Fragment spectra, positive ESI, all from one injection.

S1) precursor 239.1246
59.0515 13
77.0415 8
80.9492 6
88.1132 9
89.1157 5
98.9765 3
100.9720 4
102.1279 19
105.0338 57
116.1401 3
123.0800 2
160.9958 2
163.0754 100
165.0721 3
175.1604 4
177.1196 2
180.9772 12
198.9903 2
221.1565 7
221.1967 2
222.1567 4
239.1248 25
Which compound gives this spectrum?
Tentative composition C11H20NaO4+. This spectrum alone may not be enough to confirm it. It comes off at 14.5 min.

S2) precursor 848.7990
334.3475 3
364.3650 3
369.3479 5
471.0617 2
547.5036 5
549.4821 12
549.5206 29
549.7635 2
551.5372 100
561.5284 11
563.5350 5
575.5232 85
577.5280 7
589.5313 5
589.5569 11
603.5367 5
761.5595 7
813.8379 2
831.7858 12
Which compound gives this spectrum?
Likely formula C54H102O5 ([M+NH4]+, ion C54H106NO5+). A better scan would help confirm this. It comes off at 10.9 min.
Peaks:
m/z 831.7858 C54H103O5+
m/z 589.5569 C39H73O3+
m/z 561.5284 C37H69O3+
m/z 551.5372 C36H71O3+
m/z 549.5206 C36H69O3+

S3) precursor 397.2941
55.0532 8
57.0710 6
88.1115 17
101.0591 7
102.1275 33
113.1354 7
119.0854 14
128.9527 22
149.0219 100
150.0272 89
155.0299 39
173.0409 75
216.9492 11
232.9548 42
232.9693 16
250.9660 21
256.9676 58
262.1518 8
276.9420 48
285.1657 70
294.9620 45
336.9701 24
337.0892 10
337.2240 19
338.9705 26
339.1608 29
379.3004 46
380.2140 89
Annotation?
Low-mass fragments fit 119.0854 C9H11+, 102.1275 C6H16N+, 88.1115 C5H14N+, 57.0710 C4H9+, 55.0532 C4H7+. No formula scored well. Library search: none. It comes off at 13.8 min.

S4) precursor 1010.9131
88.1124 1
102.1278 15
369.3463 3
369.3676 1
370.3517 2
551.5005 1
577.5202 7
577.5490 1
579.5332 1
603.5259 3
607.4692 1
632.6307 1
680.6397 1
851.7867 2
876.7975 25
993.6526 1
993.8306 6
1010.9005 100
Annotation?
Tentative composition C65H120NO6+. It comes off at 10.6 min.
Peaks:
m/z 1010.9005 precursor
m/z 876.7975 C55H106NO6+
m/z 851.7867 C57H103O4+
m/z 603.5259 C38H69NO4+•
m/z 577.5202 C37H69O4+

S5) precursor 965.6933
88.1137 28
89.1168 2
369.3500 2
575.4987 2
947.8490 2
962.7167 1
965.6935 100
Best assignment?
The ion is C61H98KO6+. Another ion of the same compound would help confirm this. It comes off at 10.0 min.

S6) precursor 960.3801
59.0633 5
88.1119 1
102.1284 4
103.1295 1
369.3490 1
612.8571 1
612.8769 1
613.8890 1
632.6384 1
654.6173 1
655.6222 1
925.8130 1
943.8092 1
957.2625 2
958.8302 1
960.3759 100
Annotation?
Low-mass fragments fit 102.1284 C6H16N+, 88.1119 C5H14N+. No formula scored well. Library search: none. It comes off at 10.5 min.

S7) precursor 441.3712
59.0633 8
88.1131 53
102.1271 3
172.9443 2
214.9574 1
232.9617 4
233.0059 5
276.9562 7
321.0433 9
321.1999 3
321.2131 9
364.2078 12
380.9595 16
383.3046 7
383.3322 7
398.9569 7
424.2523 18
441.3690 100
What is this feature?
Low-mass fragments fit 102.1271 C6H16N+, 88.1131 C5H14N+. No formula scored well. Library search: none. It comes off at 16.4 min.

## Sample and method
Method: reversed phase LC-QTOF
Run type: pooled QC
Dataset: Metabolomics Workbench ST000758 - GNPS - Effects of caloric restriction in HCR/LCR rats
Accession: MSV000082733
